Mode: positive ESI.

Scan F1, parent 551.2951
++ 4-15%	70.0657 [C4H8N+]	82.0652 [C5H8N+]	86.0966 [C5H12N+]	126.0915 [C7H12NO+]	171.1131 [C8H15N2O2+]	197.1653 [C11H21N2O+]	210.1125 [C11H16NO3+]	370.1996	389.2406 [C17H33N4O6+ (C6H10O5 lost)]	431.2531	515.2712 [C23H39N4O9+ (2 H2O lost)]
+++ 15-50%	84.0810 [C5H10N+]	129.1025 [C6H13N2O+]	223.1446 [C12H19N2O2+]
++++ 50-100%	195.1495 [C11H19N2O+]
Annotation: Best ion formula, uncertain: C23H43N4O11+. Confidence 0.58. RT = 54 s

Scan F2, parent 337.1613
++ 4-15%	70.0655 [C4H8N+]	72.0448 [C3H6NO+]	79.0215	84.0811 [C5H10N+]	85.0286 [C4H5O2+]	110.0714	120.0811 [C8H10N+]	150.0914 [C9H12NO+ (C4H13NO7 lost)]	153.1022 [C8H13N2O+ (C5H12O7 lost)]	157.0970 [C7H13N2O2+ (C6H12O6 lost)]	195.0768	199.1078 [C9H15N2O3+ (C4H10O5 lost)]	207.1133 [C11H15N2O2+ (C2H10O6 lost)]	213.0870	301.1413
+++ 15-50%	86.0966 [C5H12N+]	118.0864 [C5H12NO2+]	129.1024 [C6H13N2O+]	130.0501 [C5H8NO3+]	148.0607 [C5H10NO4+ (C8H15NO4 lost)]	171.1130 [C8H15N2O2+ (C5H10O6 lost)]	241.0823 [C10H13N2O5+ (C3H12O3 lost)]	253.1187 [C12H17N2O4+ (CH8O4 lost)]	259.0929 [C10H15N2O6+ (C3H10O2 lost)]
++++ 50-100%	72.0811 [C4H10N+]	84.0446 [C4H6NO+]	114.0915 [C6H12NO+]	175.1078 [C7H15N2O3+ (C6H10O5 lost)]	217.1187 [C9H17N2O4+ (C4H8O4 lost)]
Annotation: Best ion formula, uncertain: C13H25N2O8+. Confidence 0.57. RT = 55 s

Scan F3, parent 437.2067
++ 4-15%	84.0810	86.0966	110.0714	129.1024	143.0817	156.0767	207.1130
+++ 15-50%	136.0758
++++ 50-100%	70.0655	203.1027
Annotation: Candidate ion formulas, none certain: C17H33N4O7S+ (100% of fragment height). By mass alone: 136.0758 C8H10NO+, 110.0714 C5H8N3+, 70.0655 C4H8N+. Commonly read as 136.0758 (tyrosine immonium), 70.0655 (proline immonium), though other structures fit. RT = 62 s

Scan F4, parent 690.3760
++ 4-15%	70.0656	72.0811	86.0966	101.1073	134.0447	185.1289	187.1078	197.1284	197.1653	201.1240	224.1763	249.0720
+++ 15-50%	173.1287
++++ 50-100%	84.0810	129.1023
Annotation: Candidate ion formulas, none certain: C39H52N3O8+ (97% of fragment height). By mass alone: 173.1287 C8H17N2O2+, 129.1023 C6H13N2O+, 101.1073 C5H13N2+, 86.0966 C5H12N+, 84.0810 C5H10N+, 72.0811 C4H10N+, 70.0656 C4H8N+. Commonly read as 84.0810 (lysine or pipecolate immonium), though other structures fit. RT = 65 s

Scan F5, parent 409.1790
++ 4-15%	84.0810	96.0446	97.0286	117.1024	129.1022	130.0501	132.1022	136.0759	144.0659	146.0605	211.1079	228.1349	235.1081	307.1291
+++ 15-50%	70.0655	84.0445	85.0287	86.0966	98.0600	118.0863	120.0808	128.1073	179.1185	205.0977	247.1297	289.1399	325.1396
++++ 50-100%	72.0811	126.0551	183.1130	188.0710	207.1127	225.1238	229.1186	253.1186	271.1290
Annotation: Candidate ion formulas, none certain: C20H29N2O5S+ (91% of fragment height). By mass alone: 144.0659 C6H10NO3+, 136.0759 C8H10NO+, 132.1022 C6H14NO2+, 130.0501 C5H8NO3+, 129.1022 C6H13N2O+, 128.1073 C7H14NO+, 126.0551 C6H8NO2+, 120.0808 C8H10N+, 118.0863 C5H12NO2+, 117.1024 C5H13N2O+, 98.0600 C5H8NO+, 97.0286 C5H5O2+, 96.0446 C5H6NO+, 86.0966 C5H12N+, 85.0287 C4H5O2+, 84.0810 C5H10N+, 84.0445 C4H6NO+, 72.0811 C4H10N+, 70.0655 C4H8N+. Commonly read as 120.0808 (phenylalanine immonium), 86.0966 (leucine or isoleucine immonium), 84.0445 (glutamate or glutamine fragment), though other structures fit. RT = 78 s

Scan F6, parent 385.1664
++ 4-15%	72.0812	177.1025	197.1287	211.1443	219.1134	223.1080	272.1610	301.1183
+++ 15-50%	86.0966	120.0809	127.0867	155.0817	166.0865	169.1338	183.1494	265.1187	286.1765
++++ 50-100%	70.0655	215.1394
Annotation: By mass alone: 169.1338 C9H17N2O+, 166.0865 C9H12NO2+, 155.0817 C7H11N2O2+, 127.0867 C6H11N2O+, 120.0809 C8H10N+, 86.0966 C5H12N+, 72.0812 C4H10N+, 70.0655 C4H8N+. Commonly read as 120.0809 (phenylalanine immonium), 86.0966 (leucine or isoleucine immonium), 70.0655 (proline immonium), though other structures fit. RT = 107 s

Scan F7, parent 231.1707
++ 4-15%	158.0967	188.0710	214.0866	231.1707 [C11H23N2O3+ (precursor)]
++++ 50-100%	72.0811 [C4H10N+ (C7H13NO3 lost)]	86.0966 [C5H12N+ (C6H11NO3 lost)]
Annotation: Ion C11H23N2O3+, likely [M+H]+ of C11H22N2O3; structure open. Confidence 0.95. RT = 168 s.
Possible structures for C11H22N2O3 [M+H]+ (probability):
- Valylleucine, CC(C)CC(NC(=O)C(N)C(C)C)C(=O)O: 20%
- ValylIsoleucine, CCC(C)C(NC(=O)C(N)C(C)C)C(=O)O: 8%
- 2-(5-aminopentanoylamino)-4-methylpentanoic acid, CC(C)CC(NC(=O)CCCCN)C(=O)O: 5%
- none of these: 67%

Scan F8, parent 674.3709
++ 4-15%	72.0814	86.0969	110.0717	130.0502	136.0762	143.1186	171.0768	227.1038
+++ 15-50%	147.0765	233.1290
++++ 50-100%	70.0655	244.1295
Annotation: By mass alone: 147.0765 C5H11N2O3+, 143.1186 C7H15N2O+, 86.0969 C5H12N+, 70.0655 C4H8N+. Commonly read as 70.0655 (proline immonium), though other structures fit. RT = 225 s

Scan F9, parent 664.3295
++ 4-15%	56.0500 [C3H6N+]	71.0688	84.0810 [C5H10N+]	87.1000	112.0757	117.0742	120.0810 [C8H10N+]	124.0757 [C7H10NO+]	141.0653 [C6H9N2O2+]	141.0744	156.0781 [C9H11NNa+]	159.0770 [C6H11N2O3+]	185.0923 [C8H13N2O3+]	204.1076	213.0874 [C9H13N2O4+]	217.0822 [C8H13N2O5+]	227.0670	232.1011	245.0770	253.1298 [C11H17N4O3+]
+++ 15-50%	74.0604 [C3H8NO+]	84.0446 [C4H6NO+]	86.0966 [C5H12N+]	101.0711 [C4H9N2O+]	102.0551 [C4H8NO2+]	111.0748	129.1024 [C6H13N2O+]	140.0708 [C7H10NO2+]	168.0659 [C8H10NO3+]	231.0984	235.1196 [C11H15N4O2+]
++++ 50-100%	70.0655 [C4H8N+]	110.0714 [C5H8N3+]	116.0707 [C5H10NO2+]	203.1026
Annotation: Ion C28H47N7NaO10+, likely [M+Na]+ of C28H47N7O10; structure open. This ion alone may not settle the call. Confidence 0.87. RT = 228 s

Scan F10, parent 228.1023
++ 4-15%	55.9349	61.0112	105.9349	135.9454	146.9615	167.0731	181.9510	204.9654	210.0919 [C14H12NO+ (H2O lost)]
+++ 15-50%	128.9508	163.9405	168.0809 [C12H10N+ (C2H4O2 lost)]	186.9565
++++ 50-100%	182.0966 [C13H12N+ (CH2O2 lost)]	228.1021 [C14H14NO2+ (precursor)]
Annotation: Best ion formula, uncertain: C14H14NO2+. This ion alone may not settle the call. Confidence 0.73. RT = 233 s

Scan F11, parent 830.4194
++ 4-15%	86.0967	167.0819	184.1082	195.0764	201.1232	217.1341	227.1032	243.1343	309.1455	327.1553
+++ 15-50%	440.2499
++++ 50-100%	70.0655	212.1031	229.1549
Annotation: By mass alone: 167.0819 C8H11N2O2+, 70.0655 C4H8N+. Commonly read as 70.0655 (proline immonium), though other structures fit. RT = 330 s

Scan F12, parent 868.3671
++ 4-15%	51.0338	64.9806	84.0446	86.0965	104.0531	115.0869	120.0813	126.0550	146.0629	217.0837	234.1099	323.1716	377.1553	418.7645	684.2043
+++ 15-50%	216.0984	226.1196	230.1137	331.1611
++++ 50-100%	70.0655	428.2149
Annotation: By mass alone: 126.0550 C6H8NO2+, 120.0813 C8H10N+, 115.0869 C5H11N2O+, 86.0965 C5H12N+, 84.0446 C4H6NO+, 70.0655 C4H8N+. Commonly read as 70.0655 (proline immonium), though other structures fit. RT = 352 s

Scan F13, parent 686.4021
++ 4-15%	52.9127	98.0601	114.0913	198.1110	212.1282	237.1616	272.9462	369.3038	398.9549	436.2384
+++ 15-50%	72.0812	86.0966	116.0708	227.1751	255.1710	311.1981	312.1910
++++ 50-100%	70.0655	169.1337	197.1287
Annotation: By mass alone: 169.1337 C9H17N2O+, 116.0708 C5H10NO2+, 114.0913 C6H12NO+, 98.0601 C5H8NO+, 86.0966 C5H12N+, 72.0812 C4H10N+, 70.0655 C4H8N+. Commonly read as 86.0966 (leucine or isoleucine immonium), 70.0655 (proline immonium), though other structures fit. RT = 376 s

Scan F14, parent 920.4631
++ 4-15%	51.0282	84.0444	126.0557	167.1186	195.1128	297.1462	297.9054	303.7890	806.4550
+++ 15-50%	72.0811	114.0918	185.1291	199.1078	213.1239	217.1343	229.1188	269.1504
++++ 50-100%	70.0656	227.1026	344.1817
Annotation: By mass alone: 167.1186 C9H15N2O+, 114.0918 C6H12NO+, 84.0444 C4H6NO+, 72.0811 C4H10N+, 70.0656 C4H8N+. Commonly read as 70.0656 (proline immonium), though other structures fit. RT = 377 s

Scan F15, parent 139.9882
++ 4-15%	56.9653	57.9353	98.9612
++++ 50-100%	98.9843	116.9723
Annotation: Likely inorganic or metal-containing ion. Confidence 0.80. RT = 433 s

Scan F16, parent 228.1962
++ 4-15%	55.9349	93.0701 [C7H9+ (C6H17NO2 lost)]	97.0650 [C6H9O+ (C7H17NO lost)]	107.0857 [C8H11+ (C5H15NO2 lost)]	111.0801 [C7H11O+ (C6H15NO lost)]	116.9518	123.0807 [C8H11O+ (C5H15NO lost)]	123.1170 [C9H15+ (C4H11NO2 lost)]	135.9458	137.0961	145.9546	146.9617	147.1170 [C11H15+ (C2H11NO2 lost)]	149.1327 [C11H17+ (C2H9NO2 lost)]	151.1483 [C11H19+ (C2H7NO2 lost)]	211.1694 [C13H23O2+ (NH3 lost)]
+++ 15-50%	55.0548 [C4H7+ (C9H19NO2 lost)]	67.0546 [C5H7+ (C8H19NO2 lost)]	69.0703 [C5H9+ (C8H17NO2 lost)]	81.0701 [C6H9+ (C7H17NO2 lost)]	83.0857 [C6H11+ (C7H15NO2 lost)]	97.1013 [C7H13+ (C6H13NO2 lost)]	105.9349	119.0858 [C9H11+ (C4H15NO2 lost)]	119.9752	128.9509	133.1014 [C10H13+ (C3H13NO2 lost)]	163.9635	181.9510	186.9565	193.1591 [C13H21O+ (H2O + NH3 lost)]	228.1961 [C13H26NO2+ (precursor)]
++++ 50-100%	95.0856 [C7H11+ (C6H15NO2 lost)]	109.1013 [C8H13+ (C5H13NO2 lost)]	163.9405	175.1483 [C13H19+ (2 H2O + NH3 lost)]
Annotation: The ion is C13H26NO2+. Confidence 1.00. RT = 519 s

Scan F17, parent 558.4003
++ 4-15%	85.9341	153.0552 [C8H9O3+]	179.0706 [C10H11O3+]	181.0855 [C10H13O3+]	225.0762 [C11H13O5+]	263.1289 [C15H19O4+]	271.2839	337.2025	348.6929	540.5238
+++ 15-50%	161.0602 [C10H9O2+]	163.0757 [C10H11O2+]	207.0659 [C11H11O4+]	235.0603 [C12H11O5+]	309.1339	439.2708
++++ 50-100%	181.0495 [C9H9O4+]	209.0814 [C11H13O4+]	253.0711 [C12H13O6+]
Annotation: [M+NH4]+ of C30H52O8; a weak lead is tetrapentyl cyclohexane-1,2,4,5-tetracarboxylate, CCCCCOC(=O)C1CC(C(=O)OCCCCC)C(C(=O)OCCCCC)CC1C(=O)OCCCCC or something close to it. Class: Carboxylic acids and derivatives. Confidence 0.51. RT = 725 s

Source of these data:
Instrument: Q Exactive
Preparation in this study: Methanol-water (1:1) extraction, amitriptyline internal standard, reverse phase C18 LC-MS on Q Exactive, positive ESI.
Treatment: reference chemical mix
Medium: diluted BHI
Method: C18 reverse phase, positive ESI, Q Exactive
Run type: medium control
Extract: methanol-water (1:1)
Setting: anaerobic
Time: 0 h
Project: Bacteroides thetaiotaomicron
Keywords: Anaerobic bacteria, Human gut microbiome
